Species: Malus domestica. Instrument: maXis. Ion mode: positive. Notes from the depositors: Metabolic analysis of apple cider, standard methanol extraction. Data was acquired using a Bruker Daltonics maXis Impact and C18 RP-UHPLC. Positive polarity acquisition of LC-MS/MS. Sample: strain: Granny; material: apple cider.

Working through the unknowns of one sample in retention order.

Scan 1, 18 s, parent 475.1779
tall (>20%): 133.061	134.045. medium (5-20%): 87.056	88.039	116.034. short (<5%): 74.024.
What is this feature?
By mass alone: 116.034 C4H6NO3+, 88.039 C3H6NO2+, 87.056 C3H7N2O+. Ranked ion formulas (unconfirmed): C17H27N6O10+ 0.30.

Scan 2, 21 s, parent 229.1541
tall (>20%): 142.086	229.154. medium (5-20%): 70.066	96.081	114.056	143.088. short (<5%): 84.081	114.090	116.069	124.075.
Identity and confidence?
[M]+ of C11H21N2O3; best candidate, uncertain: Tmap, CC(C(=O)N1CCCC1C(=O)[O-])[N+](C)(C)C. Confidence 0.68.
Fragment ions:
84.081 = C5H10N+
96.081 = C6H10N+
114.090 = C6H12NO+
124.075 = C7H10NO+
142.086 = C7H12NO2+ (loss of C4H9NO)
229.154 = C11H21N2O3+ precursor
Ranked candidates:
0.68 Tmap, CC(C(=O)N1CCCC1C(=O)[O-])[N+](C)(C)C as [M]+
0.03 C[N+](C)(C)CCC(=O)N1CCCC1C(=O)O as [M]+ (in silico)
0.29 not listed

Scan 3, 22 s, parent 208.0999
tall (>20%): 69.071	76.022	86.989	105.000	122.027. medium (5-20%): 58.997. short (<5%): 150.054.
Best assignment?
Likely Felinine, CC(C)(CCO)SCC(N)C(=O)O (C8H17NO3S, [M+H]+). Class: Carboxylic acids and derivatives. Confidence 0.73.
Fragment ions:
69.071 = C5H9+
76.022 = C2H6NS+
86.989 = C3H3OS+
105.000 = C3H5O2S+
122.027 = C3H8NO2S+ (loss of C5H10O)
Ranked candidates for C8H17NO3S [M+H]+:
0.73 Felinine, CC(C)(CCO)SCC(N)C(=O)O
0.04 3-sulfanylpentan-1-ol-cysteine, CCC(CCO)SCC(N)C(=O)O
0.04 S-(4-hydroxy-3-methylbutan-2-yl)-cysteine, CC(CO)C(C)SCC(N)C(=O)O
0.19 not listed

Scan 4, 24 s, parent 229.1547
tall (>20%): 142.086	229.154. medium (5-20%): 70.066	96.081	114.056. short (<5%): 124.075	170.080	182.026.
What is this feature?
[M]+ of C11H21N2O3; best candidate, uncertain: Tmap, CC(C(=O)N1CCCC1C(=O)[O-])[N+](C)(C)C. Confidence 0.67.
Fragment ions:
70.066 = C4H8N+
96.081 = C6H10N+
114.056 = C5H8NO2+
124.075 = C7H10NO+
142.086 = C7H12NO2+ (loss of C4H9NO)
170.080 = C8H12NO3+ (loss of C3H9N)
229.154 = C11H21N2O3+ precursor
Ranked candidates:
0.67 Tmap, CC(C(=O)N1CCCC1C(=O)[O-])[N+](C)(C)C as [M]+
0.03 C[N+](C)(C)CCC(=O)N1CCCC1C(=O)O as [M]+ (in silico)
0.30 not listed

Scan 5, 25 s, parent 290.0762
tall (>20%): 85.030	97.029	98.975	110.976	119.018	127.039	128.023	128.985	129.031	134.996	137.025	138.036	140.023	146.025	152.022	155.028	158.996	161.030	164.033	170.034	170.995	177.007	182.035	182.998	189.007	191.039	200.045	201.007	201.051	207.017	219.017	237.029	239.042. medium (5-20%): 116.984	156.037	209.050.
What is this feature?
Probably not a sample metabolite as such: calcium adduct ion, CaC6H20NO9+. Confidence 0.55.

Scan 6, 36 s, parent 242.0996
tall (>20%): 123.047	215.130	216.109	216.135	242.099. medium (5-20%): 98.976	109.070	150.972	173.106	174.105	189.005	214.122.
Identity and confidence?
Composition C9H17NNaO5+; not identified further. Another ion of the same compound would help confirm this. Some main peaks are unassigned, so the spectrum may be mixed.

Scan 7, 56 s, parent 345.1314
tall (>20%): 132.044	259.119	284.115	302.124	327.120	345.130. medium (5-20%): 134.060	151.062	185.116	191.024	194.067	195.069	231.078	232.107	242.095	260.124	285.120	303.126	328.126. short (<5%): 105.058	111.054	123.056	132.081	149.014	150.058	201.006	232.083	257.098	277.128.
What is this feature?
Losses from the precursor: H2O to 327.120, HNCO to 302.124. By mass alone: 151.062 C6H7N4O+, 132.081 C9H10N+.

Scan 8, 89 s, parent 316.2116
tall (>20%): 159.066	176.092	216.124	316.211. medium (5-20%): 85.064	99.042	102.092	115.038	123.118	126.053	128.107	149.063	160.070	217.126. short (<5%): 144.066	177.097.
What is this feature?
[M+H]+ of C16H29NO5; best candidate, uncertain: COC(=O)CCC(=O)OCCN1C(C)(C)CC(O)CC1(C)C. Confidence 0.63.
Fragment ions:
85.064 = C5H9O+
123.118 = C9H15+
128.107 = C7H14NO+
144.066 = C6H10NO3+
159.066 = C7H11O4+
176.092 = C7H14NO4+
216.124 = C10H18NO4+
316.211 = C16H30NO5+ precursor
Ranked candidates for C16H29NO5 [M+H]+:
0.63 COC(=O)CCC(=O)OCCN1C(C)(C)CC(O)CC1(C)C
0.06 C=C(CC(=O)OC)OOCCN1C(C)(C)CC(O)CC1(C)C
0.03 COC(=O)CCC(=O)OCCN1C(C)(C)CCC(O)C1(C)C
0.28 not listed

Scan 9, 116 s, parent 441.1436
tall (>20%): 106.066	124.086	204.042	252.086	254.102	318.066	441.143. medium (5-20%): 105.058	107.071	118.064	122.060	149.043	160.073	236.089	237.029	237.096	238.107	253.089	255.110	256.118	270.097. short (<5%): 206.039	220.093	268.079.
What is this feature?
By mass alone: 122.060 C7H8NO+, 118.064 C8H8N+, 106.066 C7H8N+.

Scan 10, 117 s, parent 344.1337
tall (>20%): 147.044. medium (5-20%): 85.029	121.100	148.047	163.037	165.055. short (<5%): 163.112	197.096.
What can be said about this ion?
[M+NH4]+ of C15H18O8; a weak lead is Coumaroyl Hexoside, O=C(C=Cc1ccc(O)cc1)OC1OC(CO)C(O)C(O)C1O or something close to it. Confidence 0.55.
Fragment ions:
85.029 = C4H5O2+
121.100 = C9H13+
147.044 = C9H7O2+
163.112 = C11H15O+
165.055 = C9H9O3+
197.096 = C14H13O+
Ranked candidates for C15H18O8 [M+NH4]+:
0.55 Coumaroyl Hexoside, O=C(C=Cc1ccc(O)cc1)OC1OC(CO)C(O)C(O)C1O
0.05 O=C(C=Cc1ccccc1O)OC1OC(CO)C(O)C(O)C1O
0.04 O=C(C=Cc1ccc(O)cc1)OCC1OC(O)C(O)C(O)C1O
0.04 O=C(O)C=Cc1ccc(OC2OC(CO)C(O)C(O)C2O)cc1
0.32 not listed

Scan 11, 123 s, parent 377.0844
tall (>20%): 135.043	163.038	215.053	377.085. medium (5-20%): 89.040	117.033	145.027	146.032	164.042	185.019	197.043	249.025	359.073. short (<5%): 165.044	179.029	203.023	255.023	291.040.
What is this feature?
[M+Na]+ of C16H18O9; best candidate, uncertain: Chlorogenic Acid, O=C(C=Cc1ccc(O)c(O)c1)OC1CC(O)(C(=O)O)CC(O)C1O. A better scan would help confirm this. Confidence 0.70.
Fragment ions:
117.033 = C8H5O+
145.027 = C9H5O2+
163.038 = C9H7O3+
215.053 = C7H12NaO6+
359.073 = C16H16NaO8+ (loss of H2O)
377.085 = C16H18NaO9+ precursor
Ranked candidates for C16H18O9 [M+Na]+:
0.70 Chlorogenic Acid, O=C(C=Cc1ccc(O)c(O)c1)OC1CC(O)(C(=O)O)CC(O)C1O
0.05 Cryptochlorogenic acid, O=C(C=Cc1ccc(O)c(O)c1)OC1C(O)CC(O)(C(=O)O)CC1O
0.03 1-Caffeoylquinic acid, O=C(C=Cc1ccc(O)c(O)c1)OC1(C(=O)O)CC(O)C(O)C(O)C1
0.22 not listed

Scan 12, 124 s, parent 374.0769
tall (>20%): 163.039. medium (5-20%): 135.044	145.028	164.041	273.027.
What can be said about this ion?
Unassigned.

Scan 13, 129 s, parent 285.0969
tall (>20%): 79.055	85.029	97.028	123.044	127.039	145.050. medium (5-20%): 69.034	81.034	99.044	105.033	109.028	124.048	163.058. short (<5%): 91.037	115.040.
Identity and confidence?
Likely Benzoyl-beta-D-glucoside, O=C(OC1OC(CO)C(O)C(O)C1O)c1ccccc1 or a close isomer (C13H16O7, [M+H]+). Class: Organooxygen compounds. Confidence 0.75.
Fragment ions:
69.034 = C4H5O+
79.055 = C6H7+
81.034 = C5H5O+
85.029 = C4H5O2+
97.028 = C5H5O2+
99.044 = C5H7O2+
105.033 = C7H5O+
109.028 = C6H5O2+
123.044 = C7H7O2+
127.039 = C6H7O3+
145.050 = C6H9O4+
Ranked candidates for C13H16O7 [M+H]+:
0.75 Benzoyl-beta-D-glucoside, O=C(OC1OC(CO)C(O)C(O)C1O)c1ccccc1
0.25 not listed

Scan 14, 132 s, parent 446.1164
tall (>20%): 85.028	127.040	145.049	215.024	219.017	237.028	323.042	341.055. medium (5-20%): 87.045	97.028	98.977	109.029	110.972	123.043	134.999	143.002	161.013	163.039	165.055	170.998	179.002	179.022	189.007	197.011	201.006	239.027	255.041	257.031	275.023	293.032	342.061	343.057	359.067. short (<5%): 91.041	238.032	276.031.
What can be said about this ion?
By mass alone: 109.029 C6H5O2+, 97.028 C5H5O2+, 85.028 C4H5O2+.

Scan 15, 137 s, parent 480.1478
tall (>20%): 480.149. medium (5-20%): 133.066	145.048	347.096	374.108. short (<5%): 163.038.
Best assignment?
Likely amygdalin, N#CC(OC1OC(COC2OC(CO)C(O)C(O)C2O)C(O)C(O)C1O)c1ccccc1 or a close isomer (C20H27NO11, [M+Na]+). Confidence 0.89.
Fragment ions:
145.048 = C4H10NaO4+
163.038 = C9H7O3+
347.096 = C14H19O10+
374.108 = C15H20NO10+
480.149 = C20H27NNaO11+ precursor
Ranked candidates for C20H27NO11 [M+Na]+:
0.47 amygdalin, N#CC(OC1OC(COC2OC(CO)C(O)C(O)C2O)C(O)C(O)C1O)c1ccccc1
0.03 N#CC(OC1OC(CO)C(OC2OC(CO)C(O)C(O)C2O)C(O)C1O)c1ccccc1
0.50 not listed

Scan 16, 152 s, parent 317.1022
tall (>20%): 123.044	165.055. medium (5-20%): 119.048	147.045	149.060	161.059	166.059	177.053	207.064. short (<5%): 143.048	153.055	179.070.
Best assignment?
Ion C17H17O6+, likely [M+H]+ of C17H16O6; structure open. Confidence 0.86.
Fragment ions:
119.048 = C8H7O+
123.044 = C7H7O2+
143.048 = C10H7O+
149.060 = C9H9O2+
153.055 = C8H9O3+
161.059 = C10H9O2+
165.055 = C9H9O3+
179.070 = C10H11O3+
